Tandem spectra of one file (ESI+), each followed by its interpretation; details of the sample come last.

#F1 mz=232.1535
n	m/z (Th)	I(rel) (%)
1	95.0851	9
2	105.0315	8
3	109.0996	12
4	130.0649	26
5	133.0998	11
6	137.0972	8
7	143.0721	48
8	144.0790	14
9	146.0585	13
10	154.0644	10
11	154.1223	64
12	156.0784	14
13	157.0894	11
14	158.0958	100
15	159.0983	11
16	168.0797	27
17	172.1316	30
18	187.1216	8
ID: Mass differences fit C2H4O2 to 172.1316. Ranked ion formulas (unconfirmed): C11H22NO4+ (score 0.52, explains 86%). Under C11H22NO4+: assigned ions: 172.1316 C9H18NO2+, 154.1223 C9H16NO+, 144.0790 C10H10N+, 137.0972 C9H13O+, 133.0998 C10H13+, 130.0649 C9H8N+, 109.0996 C8H13+, 105.0315 C7H5O+, 95.0851 C7H11+. It comes off at 2.4 min.

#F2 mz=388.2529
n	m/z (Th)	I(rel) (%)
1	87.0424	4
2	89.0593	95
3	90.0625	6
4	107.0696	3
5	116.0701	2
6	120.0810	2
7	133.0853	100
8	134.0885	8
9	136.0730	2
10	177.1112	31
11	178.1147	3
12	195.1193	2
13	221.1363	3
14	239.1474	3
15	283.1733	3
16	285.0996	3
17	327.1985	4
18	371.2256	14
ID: [M+NH4]+ of C16H34O9, probably Octaethylene glycol, OCCOCCOCCOCCOCCOCCOCCOCCO. Likely class: Organooxygen compounds. (p = 0.88). It comes off at 2.8 min.
Assigned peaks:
  87.0424 = C4H7O2+
  89.0593 = C4H9O2+ from *CCOCCO
  133.0853 = C6H13O3+ from *CCOCCOCCO
  177.1112 = C8H17O4+ from *CCOCCOCCOCCO
  371.2256 = C16H35O9+ (NH3 lost)
Chance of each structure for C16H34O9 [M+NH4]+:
  Octaethylene glycol, OCCOCCOCCOCCOCCOCCOCCOCCO (0.88)
  none of these (0.12)

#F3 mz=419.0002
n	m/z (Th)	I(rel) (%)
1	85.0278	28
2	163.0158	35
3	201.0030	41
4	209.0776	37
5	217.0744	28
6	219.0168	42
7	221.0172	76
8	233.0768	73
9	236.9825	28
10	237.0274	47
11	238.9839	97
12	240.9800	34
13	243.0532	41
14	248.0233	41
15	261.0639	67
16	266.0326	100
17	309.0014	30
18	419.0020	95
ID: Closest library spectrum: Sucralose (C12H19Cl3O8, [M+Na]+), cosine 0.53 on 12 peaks; too weak to name it. It comes off at 2.6 min.

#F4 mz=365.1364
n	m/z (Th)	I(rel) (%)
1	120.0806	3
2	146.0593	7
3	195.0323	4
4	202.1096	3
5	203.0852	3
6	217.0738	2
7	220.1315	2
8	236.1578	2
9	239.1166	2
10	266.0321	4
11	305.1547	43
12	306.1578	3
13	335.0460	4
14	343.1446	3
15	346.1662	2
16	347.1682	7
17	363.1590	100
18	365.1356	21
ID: Best ion formula, uncertain: C20H22NaO5+. Another ion of the same compound would help confirm this. Much of the strong signal is not assigned to this ion. It comes off at 2.6 min.

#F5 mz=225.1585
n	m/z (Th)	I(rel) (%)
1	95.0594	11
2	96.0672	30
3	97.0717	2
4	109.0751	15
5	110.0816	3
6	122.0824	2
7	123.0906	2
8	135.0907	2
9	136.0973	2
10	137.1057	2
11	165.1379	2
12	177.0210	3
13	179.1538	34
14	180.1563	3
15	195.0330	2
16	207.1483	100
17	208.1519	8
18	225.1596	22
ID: [M+H]+ of C12H20N2O2; best candidate, uncertain: 8-(1-methylimidazol-2-yl)octanoic acid, Cn1ccnc1CCCCCCCC(=O)O. Likely class: Fatty Acyls. (p = 0.50). It comes off at 2.7 min.
Assigned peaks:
  95.0594 = C5H7N2+
  109.0751 = C6H9N2+
  179.1538 = C11H19N2+ (CH2O2 lost)
  207.1483 = C12H19N2O+ (H2O lost)
  225.1596 = C12H21N2O2+ (precursor)
Chance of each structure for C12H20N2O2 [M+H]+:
  8-(1-methylimidazol-2-yl)octanoic acid, Cn1ccnc1CCCCCCCC(=O)O (0.50)
  none of these (0.50)

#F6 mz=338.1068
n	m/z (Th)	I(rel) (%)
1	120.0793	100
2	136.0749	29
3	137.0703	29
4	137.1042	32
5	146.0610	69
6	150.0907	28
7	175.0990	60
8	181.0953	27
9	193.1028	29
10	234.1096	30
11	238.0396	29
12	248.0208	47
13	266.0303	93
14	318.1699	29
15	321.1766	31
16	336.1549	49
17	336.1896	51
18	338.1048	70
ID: No confident match or formula. It comes off at 2.6 min.

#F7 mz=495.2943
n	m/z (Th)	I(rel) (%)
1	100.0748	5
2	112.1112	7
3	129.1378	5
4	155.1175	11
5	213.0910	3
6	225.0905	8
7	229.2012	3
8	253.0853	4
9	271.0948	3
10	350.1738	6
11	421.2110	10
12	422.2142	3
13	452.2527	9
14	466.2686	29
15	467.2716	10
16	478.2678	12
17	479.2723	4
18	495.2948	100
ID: C28H39N4O4+; most likely C28H38N4O4 as [M+H]+. No structure assigned. Likely class: Macrolactams. (p = 0.76). It comes off at 2.8 min.
Assigned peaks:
  100.0748 = C5H10NO+
  112.1112 = C7H14N+
  129.1378 = C7H17N2+
  155.1175 = C8H15N2O+
  213.0910 = C14H13O2+
  225.0905 = C15H13O2+
  229.2012 = C11H25N4O+
  253.0853 = C16H13O3+
  350.1738 = C22H24NO3+
  421.2110 = C25H29N2O4+ (C3H10N2 lost)
  452.2527 = C26H34N3O4+ (C2H5N lost)
  466.2686 = C27H36N3O4+ (CH3N lost)
  478.2678 = C28H36N3O4+ (NH3 lost)
  495.2948 = C28H39N4O4+ (precursor)
Chance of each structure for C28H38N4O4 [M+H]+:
  O=C1CC2NCCCNCCCCN(CCCN1)C(=O)CCc1ccc(O)c(c1)Oc1ccc2cc1 (in silico) (0.17)
  none of these (0.83)

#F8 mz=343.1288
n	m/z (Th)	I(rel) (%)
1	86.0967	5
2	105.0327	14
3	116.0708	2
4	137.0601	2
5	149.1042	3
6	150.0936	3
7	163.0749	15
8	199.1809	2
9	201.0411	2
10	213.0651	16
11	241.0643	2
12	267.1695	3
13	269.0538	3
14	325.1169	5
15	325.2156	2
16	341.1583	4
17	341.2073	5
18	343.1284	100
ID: Best ion formula, uncertain: C13H24N2NaO5S+. The call may need more than this one scan. (p = 0.59). It comes off at 2.7 min.
Assigned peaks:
  86.0967 = C5H12N+
  116.0708 = C5H10NO2+
  137.0601 = C8H9O2+
  149.1042 = C7H14N2Na+
  150.0936 = C6H16NOS+
  163.0749 = C10H11O2+
  199.1809 = C11H23N2O+
  241.0643 = C10H13N2O3S+
  267.1695 = C12H24N2NaO3+ (CO2S lost)
  269.0538 = C9H14N2NaO4S+ (C4H10O lost)
  325.1169 = C13H22N2NaO4S+ (H2O lost)
  343.1284 = C13H24N2NaO5S+ (precursor)

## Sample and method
Sample origin: Homo sapiens
Acquired on: impact
Clinical group: type 1 diabetes
Method: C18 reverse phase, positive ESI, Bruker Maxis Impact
Extract: methanol-water (1:1)
Material: feces
Title: SEED Grants - - Fecal
